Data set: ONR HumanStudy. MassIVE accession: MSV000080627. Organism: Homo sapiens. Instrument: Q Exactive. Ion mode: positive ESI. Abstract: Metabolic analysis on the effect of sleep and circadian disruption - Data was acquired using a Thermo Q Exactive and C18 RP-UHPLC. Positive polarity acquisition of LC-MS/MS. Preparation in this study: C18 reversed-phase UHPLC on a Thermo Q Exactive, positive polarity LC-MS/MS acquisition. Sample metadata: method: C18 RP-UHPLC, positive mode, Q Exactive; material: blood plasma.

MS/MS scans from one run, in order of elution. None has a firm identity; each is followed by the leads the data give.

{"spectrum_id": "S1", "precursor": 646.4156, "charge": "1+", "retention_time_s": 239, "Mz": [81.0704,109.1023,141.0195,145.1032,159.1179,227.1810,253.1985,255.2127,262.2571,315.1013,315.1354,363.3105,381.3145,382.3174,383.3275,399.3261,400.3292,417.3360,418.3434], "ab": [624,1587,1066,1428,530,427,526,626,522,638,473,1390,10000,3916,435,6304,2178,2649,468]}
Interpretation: The ion is C33H60NO11+. This scan alone may not settle the call.

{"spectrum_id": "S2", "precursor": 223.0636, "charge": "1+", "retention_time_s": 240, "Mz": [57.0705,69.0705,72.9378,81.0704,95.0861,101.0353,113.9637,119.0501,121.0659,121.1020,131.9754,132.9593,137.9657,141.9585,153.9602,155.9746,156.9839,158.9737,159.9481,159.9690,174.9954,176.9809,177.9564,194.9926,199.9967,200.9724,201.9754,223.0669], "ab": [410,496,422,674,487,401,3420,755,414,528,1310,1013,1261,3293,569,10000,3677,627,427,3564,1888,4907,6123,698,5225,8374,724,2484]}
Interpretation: Reads as inorganic or metal-containing ion.

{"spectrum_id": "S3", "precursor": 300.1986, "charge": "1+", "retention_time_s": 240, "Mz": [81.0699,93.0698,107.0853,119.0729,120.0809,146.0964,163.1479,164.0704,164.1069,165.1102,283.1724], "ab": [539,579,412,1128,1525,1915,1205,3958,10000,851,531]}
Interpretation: Best ion formula, uncertain: C16H30NO2S+. This scan alone may not settle the call.
Fragment ions: 81.0699: C6H9+; 93.0698: C7H9+; 107.0853: C8H11+; 119.0729: C8H9N+•; 120.0809: C8H10N+; 146.0964: C10H12N+; 163.1479: C12H19+; 164.1069: C10H14NO+; 283.1724: C16H27O2S+ loss of NH3

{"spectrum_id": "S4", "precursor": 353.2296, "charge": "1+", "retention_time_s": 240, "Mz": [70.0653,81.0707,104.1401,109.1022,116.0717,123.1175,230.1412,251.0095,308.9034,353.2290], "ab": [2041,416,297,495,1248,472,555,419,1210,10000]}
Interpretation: Fragments with one fitting formula: 123.1175 C9H15+, 81.0707 C6H9+, 70.0653 C4H8N+.

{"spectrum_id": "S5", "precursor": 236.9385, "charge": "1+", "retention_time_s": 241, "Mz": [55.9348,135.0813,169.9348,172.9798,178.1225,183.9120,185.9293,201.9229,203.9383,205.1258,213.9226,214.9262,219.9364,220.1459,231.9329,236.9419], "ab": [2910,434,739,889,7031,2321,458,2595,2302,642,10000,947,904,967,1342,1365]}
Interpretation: Reads as inorganic or metal-containing ion.

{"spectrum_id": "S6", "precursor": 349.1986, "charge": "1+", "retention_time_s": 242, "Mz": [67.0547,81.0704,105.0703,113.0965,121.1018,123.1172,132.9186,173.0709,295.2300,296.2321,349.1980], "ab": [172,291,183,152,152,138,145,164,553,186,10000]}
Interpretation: The ion is C18H30NaO5+. This ion alone may not settle the call.
Fragment ions: 67.0547: C5H7+; 81.0704: C6H9+; 105.0703: C8H9+; 113.0965: C7H13O+; 121.1018: C9H13+; 123.1172: C9H15+; 349.1980: precursor

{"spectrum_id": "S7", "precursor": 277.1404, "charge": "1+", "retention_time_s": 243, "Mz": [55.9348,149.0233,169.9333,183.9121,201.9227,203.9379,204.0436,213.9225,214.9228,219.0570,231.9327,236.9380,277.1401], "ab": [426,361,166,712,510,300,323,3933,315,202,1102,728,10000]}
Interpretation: The ion is C14H22NaO4+. This ion alone may not settle the call.

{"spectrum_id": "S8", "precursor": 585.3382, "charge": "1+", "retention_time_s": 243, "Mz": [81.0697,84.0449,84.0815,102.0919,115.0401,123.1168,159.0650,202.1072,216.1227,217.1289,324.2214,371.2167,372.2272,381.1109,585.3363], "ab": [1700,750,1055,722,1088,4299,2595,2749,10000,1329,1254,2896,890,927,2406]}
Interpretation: Best ion formula, uncertain: C29H49N2O10+.
Fragment ions: 81.0697: C6H9+; 84.0449: C4H6NO+; 84.0815: C5H10N+; 102.0919: C5H12NO+; 123.1168: C9H15+; 159.0650: C7H11O4+; 202.1072: C9H16NO4+; 216.1227: C10H18NO4+; 371.2167: C18H31N2O6+; 585.3363: precursor

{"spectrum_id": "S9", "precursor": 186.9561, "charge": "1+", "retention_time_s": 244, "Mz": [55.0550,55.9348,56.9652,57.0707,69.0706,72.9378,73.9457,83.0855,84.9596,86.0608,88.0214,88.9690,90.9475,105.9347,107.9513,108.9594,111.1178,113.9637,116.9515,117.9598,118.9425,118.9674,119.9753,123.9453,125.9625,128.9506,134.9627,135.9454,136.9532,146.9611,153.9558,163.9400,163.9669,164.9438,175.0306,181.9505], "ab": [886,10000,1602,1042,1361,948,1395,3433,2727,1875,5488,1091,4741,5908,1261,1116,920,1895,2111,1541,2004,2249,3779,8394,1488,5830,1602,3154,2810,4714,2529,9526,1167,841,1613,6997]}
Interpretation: Reads as inorganic or metal-containing ion.

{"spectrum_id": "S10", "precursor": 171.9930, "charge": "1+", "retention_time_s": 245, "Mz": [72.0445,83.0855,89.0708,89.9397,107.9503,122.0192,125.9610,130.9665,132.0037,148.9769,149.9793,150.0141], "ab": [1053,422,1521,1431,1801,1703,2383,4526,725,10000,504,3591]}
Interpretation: Reads as inorganic or metal-containing ion.

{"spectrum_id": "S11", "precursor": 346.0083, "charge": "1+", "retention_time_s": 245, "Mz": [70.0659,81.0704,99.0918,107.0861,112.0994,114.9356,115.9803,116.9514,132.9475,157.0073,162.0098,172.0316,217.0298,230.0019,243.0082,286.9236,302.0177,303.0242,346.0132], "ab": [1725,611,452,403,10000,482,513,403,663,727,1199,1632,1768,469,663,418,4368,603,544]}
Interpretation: Precursor loses CO2 to 302.0177. Fragments with one fitting formula: 81.0704 C6H9+, 70.0659 C4H8N+.

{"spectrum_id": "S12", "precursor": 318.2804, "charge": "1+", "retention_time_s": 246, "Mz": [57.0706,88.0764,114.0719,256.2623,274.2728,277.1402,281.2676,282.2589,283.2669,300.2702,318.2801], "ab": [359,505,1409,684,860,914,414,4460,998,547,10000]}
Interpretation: Best ion formula, uncertain: C21H36NO+. This spectrum alone may not be enough to confirm it.

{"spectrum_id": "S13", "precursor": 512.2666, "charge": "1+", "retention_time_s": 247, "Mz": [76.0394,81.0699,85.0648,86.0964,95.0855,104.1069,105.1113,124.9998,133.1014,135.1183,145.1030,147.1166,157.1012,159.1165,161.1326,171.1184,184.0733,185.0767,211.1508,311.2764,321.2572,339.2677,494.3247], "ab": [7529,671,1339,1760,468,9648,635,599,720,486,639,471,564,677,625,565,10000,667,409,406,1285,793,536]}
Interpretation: Fragments with one fitting formula: 161.1326 C12H17+, 159.1165 C12H15+, 157.1012 C12H13+, 133.1014 C10H13+, 104.1069 C5H14NO+, 86.0964 C5H12N+, 81.0699 C6H9+, 76.0394 C2H6NO2+.

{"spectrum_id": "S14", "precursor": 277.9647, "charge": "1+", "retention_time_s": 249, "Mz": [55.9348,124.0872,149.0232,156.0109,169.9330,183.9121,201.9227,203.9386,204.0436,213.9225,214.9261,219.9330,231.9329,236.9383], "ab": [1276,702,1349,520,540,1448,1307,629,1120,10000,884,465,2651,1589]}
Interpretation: Reads as inorganic or metal-containing ion.

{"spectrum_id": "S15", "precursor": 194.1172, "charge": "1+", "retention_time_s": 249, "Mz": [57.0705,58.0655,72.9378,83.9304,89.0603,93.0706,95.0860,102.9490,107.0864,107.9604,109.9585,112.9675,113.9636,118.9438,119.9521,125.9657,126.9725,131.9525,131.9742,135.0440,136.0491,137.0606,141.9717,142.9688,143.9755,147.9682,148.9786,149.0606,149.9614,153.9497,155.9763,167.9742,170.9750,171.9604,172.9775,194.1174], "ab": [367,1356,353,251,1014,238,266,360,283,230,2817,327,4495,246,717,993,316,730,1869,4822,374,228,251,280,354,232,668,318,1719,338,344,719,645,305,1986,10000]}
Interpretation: Best ion formula, uncertain: C11H16NO2+.

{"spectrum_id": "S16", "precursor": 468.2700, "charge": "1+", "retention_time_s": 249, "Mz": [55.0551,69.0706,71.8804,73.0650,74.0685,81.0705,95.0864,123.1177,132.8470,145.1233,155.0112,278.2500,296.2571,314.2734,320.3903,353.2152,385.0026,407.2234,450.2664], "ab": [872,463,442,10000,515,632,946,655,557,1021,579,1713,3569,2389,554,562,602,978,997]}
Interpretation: Fragments with one fitting formula: 123.1177 C9H15+, 95.0864 C7H11+, 81.0705 C6H9+, 73.0650 C4H9O+, 55.0551 C4H7+.
